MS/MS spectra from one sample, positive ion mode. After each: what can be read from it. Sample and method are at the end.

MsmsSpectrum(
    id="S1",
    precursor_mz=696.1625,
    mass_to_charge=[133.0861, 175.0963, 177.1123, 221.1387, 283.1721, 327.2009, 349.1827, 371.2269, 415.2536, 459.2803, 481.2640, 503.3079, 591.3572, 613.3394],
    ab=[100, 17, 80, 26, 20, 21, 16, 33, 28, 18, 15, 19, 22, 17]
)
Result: Small ions: 133.0861 C6H13O3+. Retention time: 4.4 min.

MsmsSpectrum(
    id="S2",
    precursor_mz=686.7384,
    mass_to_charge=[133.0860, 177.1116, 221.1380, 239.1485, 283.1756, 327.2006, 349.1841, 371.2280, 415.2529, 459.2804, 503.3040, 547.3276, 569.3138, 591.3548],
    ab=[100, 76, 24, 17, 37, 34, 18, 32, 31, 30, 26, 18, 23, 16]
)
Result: Small ions: 133.0860 C6H13O3+. Retention time: 4.4 min.

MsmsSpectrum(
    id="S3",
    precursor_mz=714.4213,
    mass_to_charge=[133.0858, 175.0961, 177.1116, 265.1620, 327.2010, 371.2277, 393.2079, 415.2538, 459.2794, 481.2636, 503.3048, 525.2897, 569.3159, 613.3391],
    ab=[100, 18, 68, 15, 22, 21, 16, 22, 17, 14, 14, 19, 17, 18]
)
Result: Small ions: 133.0858 C6H13O3+. Retention time: 4.4 min.

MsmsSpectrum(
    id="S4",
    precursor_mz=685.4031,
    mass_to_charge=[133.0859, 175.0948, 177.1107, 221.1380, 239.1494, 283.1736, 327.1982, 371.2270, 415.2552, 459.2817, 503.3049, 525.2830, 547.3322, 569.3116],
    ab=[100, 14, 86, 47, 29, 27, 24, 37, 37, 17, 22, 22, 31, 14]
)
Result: Small ions: 133.0859 C6H13O3+. Retention time: 4.4 min.

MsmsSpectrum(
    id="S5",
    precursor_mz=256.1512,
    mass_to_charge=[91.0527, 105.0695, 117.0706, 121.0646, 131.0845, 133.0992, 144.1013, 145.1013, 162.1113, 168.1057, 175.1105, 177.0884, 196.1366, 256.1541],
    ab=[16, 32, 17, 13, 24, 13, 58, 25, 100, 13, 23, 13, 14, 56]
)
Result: No annotation. Retention time: 4.5 min.

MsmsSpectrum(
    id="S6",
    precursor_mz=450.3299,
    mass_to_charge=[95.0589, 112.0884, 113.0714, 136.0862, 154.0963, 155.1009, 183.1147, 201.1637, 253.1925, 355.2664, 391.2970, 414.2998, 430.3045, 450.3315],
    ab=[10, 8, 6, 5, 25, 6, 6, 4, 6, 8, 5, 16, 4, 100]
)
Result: Small ions: 154.0963 C7H12N3O+, 136.0862 C7H10N3+, 113.0714 C5H9N2O+. Retention time: 4.9 min.

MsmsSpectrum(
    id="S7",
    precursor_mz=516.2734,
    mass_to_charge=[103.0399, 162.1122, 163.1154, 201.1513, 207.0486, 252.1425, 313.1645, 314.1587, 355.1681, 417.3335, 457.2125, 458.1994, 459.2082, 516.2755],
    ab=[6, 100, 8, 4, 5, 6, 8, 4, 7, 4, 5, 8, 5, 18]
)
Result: Small ions: 162.1122 C7H16NO3+. Ranked ion formulas (unconfirmed): C24H42N3O7S+, score 0.08. Retention time: 5.0 min.

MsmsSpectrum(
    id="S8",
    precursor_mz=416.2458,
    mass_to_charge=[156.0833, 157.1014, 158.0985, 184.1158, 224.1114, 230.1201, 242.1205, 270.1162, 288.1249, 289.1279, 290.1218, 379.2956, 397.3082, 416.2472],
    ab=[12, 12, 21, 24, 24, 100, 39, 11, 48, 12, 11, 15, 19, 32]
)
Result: Small ions: 157.1014 C12H13+. Ranked ion formulas (unconfirmed): C21H38NO5S+, score 0.25. Retention time: 5.0 min.

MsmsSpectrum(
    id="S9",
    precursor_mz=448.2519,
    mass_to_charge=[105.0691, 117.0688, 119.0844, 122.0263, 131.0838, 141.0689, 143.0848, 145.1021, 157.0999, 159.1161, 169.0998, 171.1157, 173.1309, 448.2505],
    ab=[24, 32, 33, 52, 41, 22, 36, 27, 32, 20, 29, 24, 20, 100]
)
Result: Tentative composition C25H38NO4S+. Confidence 0.54. Retention time: 5.8 min.
Fragment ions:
- 105.0691 = C8H9+
- 117.0688 = C9H9+
- 119.0844 = C9H11+
- 122.0263 = C3H8NO2S+
- 141.0689 = C11H9+
- 143.0848 = C11H11+
- 157.0999 = C12H13+
- 159.1161 = C12H15+
- 169.0998 = C13H13+
- 171.1157 = C13H15+
- 448.2505 = C25H38NO4S+ (precursor)

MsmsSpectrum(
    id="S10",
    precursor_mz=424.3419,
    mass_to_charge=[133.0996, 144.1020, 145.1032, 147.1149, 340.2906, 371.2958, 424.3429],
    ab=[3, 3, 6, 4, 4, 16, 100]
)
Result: Tentative composition C25H46NO4+. Retention time: 7.6 min.

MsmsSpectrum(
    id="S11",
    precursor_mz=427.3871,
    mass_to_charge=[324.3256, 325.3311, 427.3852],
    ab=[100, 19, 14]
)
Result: Tentatively carboxymethyl-dimethyl-[3-(octadecanoylamino)propyl]azanium, CCCCCCCCCCCCCCCCCC(=O)NCCC[N+](C)(C)CC(=O)[O-] or a related isomer (C25H50N2O3, [M+H]+). Confidence 0.50. Retention time: 7.9 min.
Structure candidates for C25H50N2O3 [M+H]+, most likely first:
- carboxymethyl-dimethyl-[3-(octadecanoylamino)propyl]azanium, CCCCCCCCCCCCCCCCCC(=O)NCCC[N+](C)(C)CC(=O)[O-] 50%
- something else 50%
Fragment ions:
- 324.3256 = C21H42NO+ (loss of C4H9NO2)
- 427.3852 = C25H51N2O3+ (precursor)

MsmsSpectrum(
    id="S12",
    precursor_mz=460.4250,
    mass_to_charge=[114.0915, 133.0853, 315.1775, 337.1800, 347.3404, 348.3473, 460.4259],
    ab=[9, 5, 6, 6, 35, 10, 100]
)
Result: Tentative composition C29H54N3O+. A better scan would help confirm this. Confidence 0.88. Retention time: 8.0 min.
Fragment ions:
- 114.0915 = C6H12NO+
- 347.3404 = C23H43N2+ (loss of C6H11NO)
- 460.4259 = C29H54N3O+ (precursor)

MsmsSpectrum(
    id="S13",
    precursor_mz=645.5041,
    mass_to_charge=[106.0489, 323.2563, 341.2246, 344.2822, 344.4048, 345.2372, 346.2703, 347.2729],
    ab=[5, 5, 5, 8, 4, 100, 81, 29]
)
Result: Small ions: 106.0489 C3H8NO3+. Ranked ion formulas (unconfirmed): C35H69N2O8+, score 0.27. Retention time: 8.1 min.

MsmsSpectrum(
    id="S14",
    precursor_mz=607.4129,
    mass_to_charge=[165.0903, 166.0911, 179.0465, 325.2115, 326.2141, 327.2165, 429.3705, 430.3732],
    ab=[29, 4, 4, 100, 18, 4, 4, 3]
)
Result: Ranked ion formulas (unconfirmed): C35H60O6P+, score 0.53. The first would be C35H59O6P as [M+H]+. Under C35H60O6P+: fragments: 325.2115 C15H34O5P+, 165.0903 C10H13O2+. Retention time: 9.7 min.

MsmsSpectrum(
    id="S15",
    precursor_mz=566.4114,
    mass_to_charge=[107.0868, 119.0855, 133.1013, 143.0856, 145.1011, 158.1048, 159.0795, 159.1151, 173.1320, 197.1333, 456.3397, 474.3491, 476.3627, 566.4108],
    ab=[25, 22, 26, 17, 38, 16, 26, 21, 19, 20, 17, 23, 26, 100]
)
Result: Small ions: 173.1320 C13H17+, 145.1011 C11H13+, 143.0856 C11H11+, 133.1013 C10H13+, 119.0855 C9H11+. Retention time: 11.2 min.

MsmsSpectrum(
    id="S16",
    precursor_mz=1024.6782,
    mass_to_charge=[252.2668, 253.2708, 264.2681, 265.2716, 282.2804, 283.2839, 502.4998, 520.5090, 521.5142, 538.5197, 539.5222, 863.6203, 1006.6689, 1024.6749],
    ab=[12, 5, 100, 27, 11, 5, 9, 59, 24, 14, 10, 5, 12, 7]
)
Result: Tentatively iGb3Cer d18:1/16:0, CCCCCCCCCCCCCC=CC(O)C(COC1OC(CO)C(OC2OC(CO)C(O)C(OC3OC(CO)C(O)C(O)C3O)C2O)C(O)C1O)NC(=O)CCCCCCCCCCCCCCC or a related isomer (C52H97NO18, [M+H]+). Retention time: 11.2 min.

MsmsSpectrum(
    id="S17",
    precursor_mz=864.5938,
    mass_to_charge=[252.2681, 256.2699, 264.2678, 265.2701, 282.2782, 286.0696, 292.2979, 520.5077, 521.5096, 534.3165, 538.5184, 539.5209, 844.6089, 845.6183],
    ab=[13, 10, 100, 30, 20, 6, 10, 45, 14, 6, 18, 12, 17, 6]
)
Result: Tentative composition C45H87NO12P+. Confidence 0.53. Retention time: 11.6 min.
Fragment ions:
- 252.2681 = C17H34N+
- 264.2678 = C18H34N+
- 282.2782 = C18H36NO+
- 286.0696 = C15H12NO5+
- 292.2979 = C20H38N+
- 520.5077 = C34H66NO2+
- 534.3165 = C26H49NO8P+
- 538.5184 = C34H68NO3+

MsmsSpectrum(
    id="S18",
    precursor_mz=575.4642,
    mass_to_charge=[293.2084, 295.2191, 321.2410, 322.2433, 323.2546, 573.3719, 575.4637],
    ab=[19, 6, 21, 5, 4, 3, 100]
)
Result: Tentative composition C34H64NaO5+. Confidence 0.69. Retention time: 12.3 min.
Fragment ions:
- 293.2084 = C16H30NaO3+
- 323.2546 = C18H36NaO3+
- 575.4637 = C34H64NaO5+ (precursor)

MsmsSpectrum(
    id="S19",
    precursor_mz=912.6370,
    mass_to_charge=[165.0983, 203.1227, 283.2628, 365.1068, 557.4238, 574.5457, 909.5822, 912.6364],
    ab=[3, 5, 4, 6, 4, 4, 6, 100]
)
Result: Tentative composition C48H91NNaO13+. Confidence 0.59. Retention time: 12.6 min.
Fragment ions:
- 283.2628 = C18H35O2+
- 365.1068 = C14H21O11+
- 912.6364 = C48H91NNaO13+ (precursor)

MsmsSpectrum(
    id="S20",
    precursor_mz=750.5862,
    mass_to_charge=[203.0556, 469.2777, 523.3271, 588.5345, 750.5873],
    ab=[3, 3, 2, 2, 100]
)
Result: Likely formula C42H81NO8 ([M+Na]+, ion C42H81NNaO8+). Confidence 0.78. Retention time: 13.2 min.
Fragment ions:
- 203.0556 = C8H11O6+
- 469.2777 = C23H42NaO8+
- 588.5345 = C38H70NO3+ (loss of C4H11NaO5)
- 750.5873 = C42H81NNaO8+ (precursor)

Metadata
Species: Homo sapiens
Mass spectrometer: maXis
Study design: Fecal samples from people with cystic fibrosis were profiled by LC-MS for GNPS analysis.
Clinical group: cystic fibrosis
Material: feces
Data set: CF Fecal study
Tags: cystic fibrosis, fecal
